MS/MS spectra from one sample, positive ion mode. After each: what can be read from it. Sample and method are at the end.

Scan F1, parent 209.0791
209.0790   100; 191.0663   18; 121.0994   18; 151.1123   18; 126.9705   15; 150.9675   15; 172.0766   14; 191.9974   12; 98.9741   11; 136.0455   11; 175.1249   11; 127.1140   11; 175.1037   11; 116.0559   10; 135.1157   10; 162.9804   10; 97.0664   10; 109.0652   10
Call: Best ion formula, uncertain: C9H14NaO4+. This ion alone may not settle the call. RT 84 s.

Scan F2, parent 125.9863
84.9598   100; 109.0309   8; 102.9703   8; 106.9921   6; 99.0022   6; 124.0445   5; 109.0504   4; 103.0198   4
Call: Likely inorganic or metal-containing ion. A better scan would help confirm this. RT 85 s.

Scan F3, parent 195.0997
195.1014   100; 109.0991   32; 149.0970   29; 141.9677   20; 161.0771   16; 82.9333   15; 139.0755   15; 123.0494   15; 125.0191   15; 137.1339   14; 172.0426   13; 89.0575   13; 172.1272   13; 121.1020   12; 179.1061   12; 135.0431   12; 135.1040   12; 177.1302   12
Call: Precursor loses C3H2O3 to 109.0991. Formula: undetermined. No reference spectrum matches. RT 85 s.

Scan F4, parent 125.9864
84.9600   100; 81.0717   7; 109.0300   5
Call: Likely inorganic or metal-containing ion. A better scan would help confirm this. RT 86 s.

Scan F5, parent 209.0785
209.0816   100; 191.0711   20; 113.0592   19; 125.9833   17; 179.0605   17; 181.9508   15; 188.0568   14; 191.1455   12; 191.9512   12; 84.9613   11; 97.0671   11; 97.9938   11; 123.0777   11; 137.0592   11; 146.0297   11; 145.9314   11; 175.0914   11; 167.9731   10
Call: Precursor loses H2S to 175.0914, C3H2O3 to 123.0777. Formula: undetermined. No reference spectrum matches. RT 86 s.

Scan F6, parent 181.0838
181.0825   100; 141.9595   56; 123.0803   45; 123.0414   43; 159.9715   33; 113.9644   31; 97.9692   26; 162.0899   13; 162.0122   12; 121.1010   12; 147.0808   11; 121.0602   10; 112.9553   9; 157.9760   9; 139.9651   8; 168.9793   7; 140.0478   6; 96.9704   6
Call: Best ion formula, uncertain: C8H14NaO3+. Much of the strong signal is not assigned to this ion. RT 88 s.

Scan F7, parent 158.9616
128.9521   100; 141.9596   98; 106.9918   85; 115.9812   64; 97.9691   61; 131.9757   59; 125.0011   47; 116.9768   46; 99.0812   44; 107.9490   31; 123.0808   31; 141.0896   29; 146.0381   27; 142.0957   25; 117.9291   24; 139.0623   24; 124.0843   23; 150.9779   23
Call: Precursor loses CH2O to 128.9521. Formula: undetermined. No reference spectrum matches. RT 89 s.

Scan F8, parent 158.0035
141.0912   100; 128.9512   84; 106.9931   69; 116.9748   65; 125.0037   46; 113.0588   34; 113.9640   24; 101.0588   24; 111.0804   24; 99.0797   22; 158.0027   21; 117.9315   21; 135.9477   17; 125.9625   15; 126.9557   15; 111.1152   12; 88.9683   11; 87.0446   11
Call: Formula: undetermined. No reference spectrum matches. RT 89 s.

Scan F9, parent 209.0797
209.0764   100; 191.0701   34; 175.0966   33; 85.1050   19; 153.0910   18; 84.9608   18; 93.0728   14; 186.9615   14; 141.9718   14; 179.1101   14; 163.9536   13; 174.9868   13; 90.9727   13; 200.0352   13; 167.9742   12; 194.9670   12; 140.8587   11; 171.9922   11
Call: Precursor loses H2O to 191.0701. Formula: undetermined. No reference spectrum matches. RT 89 s.

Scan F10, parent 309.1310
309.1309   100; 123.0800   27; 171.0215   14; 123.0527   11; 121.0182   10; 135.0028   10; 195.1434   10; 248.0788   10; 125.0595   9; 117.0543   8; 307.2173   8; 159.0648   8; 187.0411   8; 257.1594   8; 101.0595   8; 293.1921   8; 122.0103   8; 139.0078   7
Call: Low-mass fragments fit 117.0543 C5H9O3+. Formula: undetermined. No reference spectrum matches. RT 90 s.

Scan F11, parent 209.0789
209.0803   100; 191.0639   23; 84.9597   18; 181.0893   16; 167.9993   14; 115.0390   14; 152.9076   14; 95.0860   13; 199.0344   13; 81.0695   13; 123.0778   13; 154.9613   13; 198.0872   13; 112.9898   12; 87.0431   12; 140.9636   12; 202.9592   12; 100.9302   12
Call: Best ion formula, uncertain: C9H14NaO4+. This ion alone may not settle the call. RT 90 s.

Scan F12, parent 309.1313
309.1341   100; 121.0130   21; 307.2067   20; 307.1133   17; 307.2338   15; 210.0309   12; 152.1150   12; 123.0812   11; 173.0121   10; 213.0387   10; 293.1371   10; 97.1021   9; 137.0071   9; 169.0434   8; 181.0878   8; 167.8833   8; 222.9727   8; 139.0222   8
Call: Low-mass fragments fit 123.0812 C8H11O+, 97.1021 C7H13+. Formula: undetermined. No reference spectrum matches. RT 91 s.

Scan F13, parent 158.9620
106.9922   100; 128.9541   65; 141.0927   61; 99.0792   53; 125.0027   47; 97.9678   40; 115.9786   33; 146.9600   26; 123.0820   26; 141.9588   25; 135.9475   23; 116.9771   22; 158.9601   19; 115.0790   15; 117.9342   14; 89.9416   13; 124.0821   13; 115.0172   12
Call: Formula: undetermined. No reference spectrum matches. RT 92 s.

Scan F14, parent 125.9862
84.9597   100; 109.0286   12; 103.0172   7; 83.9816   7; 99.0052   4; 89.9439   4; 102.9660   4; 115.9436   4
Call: Likely inorganic or metal-containing ion. RT 93 s.

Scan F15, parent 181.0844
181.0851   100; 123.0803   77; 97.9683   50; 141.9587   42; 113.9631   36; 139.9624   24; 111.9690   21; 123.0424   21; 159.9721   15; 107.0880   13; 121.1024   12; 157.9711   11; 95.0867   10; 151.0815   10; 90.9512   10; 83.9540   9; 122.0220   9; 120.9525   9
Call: Likely inorganic or metal-containing ion. A better scan would help confirm this. RT 94 s.

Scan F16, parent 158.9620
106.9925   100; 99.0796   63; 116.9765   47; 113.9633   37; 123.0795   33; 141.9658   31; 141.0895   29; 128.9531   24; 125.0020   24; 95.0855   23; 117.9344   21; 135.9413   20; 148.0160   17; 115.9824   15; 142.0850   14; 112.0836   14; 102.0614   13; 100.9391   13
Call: Formula: undetermined. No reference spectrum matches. RT 94 s.

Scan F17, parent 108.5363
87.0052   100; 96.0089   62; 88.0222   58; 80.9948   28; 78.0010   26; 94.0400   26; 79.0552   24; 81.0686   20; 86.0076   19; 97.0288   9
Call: Formula: undetermined. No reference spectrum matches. RT 95 s.

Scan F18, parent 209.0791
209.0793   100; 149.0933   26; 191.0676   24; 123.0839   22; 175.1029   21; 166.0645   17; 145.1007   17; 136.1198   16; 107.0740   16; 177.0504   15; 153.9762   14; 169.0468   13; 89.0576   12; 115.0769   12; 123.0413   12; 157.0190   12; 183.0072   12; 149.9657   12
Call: Best ion formula, uncertain: C9H14NaO4+. RT 95 s.

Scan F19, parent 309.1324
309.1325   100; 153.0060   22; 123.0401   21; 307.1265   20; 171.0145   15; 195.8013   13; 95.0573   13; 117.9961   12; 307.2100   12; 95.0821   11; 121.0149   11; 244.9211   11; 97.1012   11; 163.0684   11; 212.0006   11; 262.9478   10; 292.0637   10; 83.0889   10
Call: Best ion formula, uncertain: C15H18N4NaO2+. This ion alone may not settle the call. RT 98 s.

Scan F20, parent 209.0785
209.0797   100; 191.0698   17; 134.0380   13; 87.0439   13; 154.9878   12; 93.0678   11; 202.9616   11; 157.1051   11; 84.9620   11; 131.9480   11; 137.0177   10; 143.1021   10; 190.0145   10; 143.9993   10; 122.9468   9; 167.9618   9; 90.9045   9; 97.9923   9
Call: Best ion formula, uncertain: C9H14NaO4+. This ion alone may not settle the call. RT 99 s.

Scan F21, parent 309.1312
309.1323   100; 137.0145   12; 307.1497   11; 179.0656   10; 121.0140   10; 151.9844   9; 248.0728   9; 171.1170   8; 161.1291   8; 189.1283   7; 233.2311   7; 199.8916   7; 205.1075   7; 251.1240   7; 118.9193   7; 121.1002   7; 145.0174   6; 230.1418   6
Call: Low-mass fragments fit 171.1170 C13H15+. Formula: undetermined. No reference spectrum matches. RT 99 s.

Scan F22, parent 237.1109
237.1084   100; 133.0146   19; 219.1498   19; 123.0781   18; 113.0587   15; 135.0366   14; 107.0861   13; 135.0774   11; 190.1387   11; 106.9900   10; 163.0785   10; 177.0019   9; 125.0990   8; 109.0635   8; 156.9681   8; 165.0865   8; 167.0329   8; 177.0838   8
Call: Low-mass fragments fit 107.0861 C8H11+. Formula: undetermined. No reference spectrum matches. RT 100 s.

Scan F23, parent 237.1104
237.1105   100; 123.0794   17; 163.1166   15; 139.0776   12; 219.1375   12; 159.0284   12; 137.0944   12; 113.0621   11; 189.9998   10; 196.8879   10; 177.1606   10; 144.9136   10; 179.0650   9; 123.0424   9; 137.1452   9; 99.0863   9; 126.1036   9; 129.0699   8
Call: Best ion formula, uncertain: C11H18NaO4+. The call may need more than this one scan. RT 103 s.

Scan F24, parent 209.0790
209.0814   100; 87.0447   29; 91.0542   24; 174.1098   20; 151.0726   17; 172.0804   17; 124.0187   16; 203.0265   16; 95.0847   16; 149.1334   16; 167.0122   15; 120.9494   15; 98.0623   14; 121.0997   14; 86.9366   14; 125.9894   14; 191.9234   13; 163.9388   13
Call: Low-mass fragments fit 91.0542 C7H7+, 87.0447 C4H7O2+. Formula: undetermined. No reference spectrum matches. RT 103 s.

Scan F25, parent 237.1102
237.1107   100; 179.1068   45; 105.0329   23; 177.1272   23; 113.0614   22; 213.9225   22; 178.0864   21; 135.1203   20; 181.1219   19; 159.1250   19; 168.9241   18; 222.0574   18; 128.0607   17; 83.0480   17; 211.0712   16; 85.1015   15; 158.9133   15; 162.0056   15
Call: Low-mass fragments fit 85.1015 C6H13+. Formula: undetermined. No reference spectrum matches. RT 104 s.

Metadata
Mass spectrometer: maXis
Study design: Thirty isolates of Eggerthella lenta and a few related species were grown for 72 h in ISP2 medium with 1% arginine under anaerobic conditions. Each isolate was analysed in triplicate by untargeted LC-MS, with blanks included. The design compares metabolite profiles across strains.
Method: maXis
Run type: blank
Dataset: UCSF E lenta cultures of 30 isolates
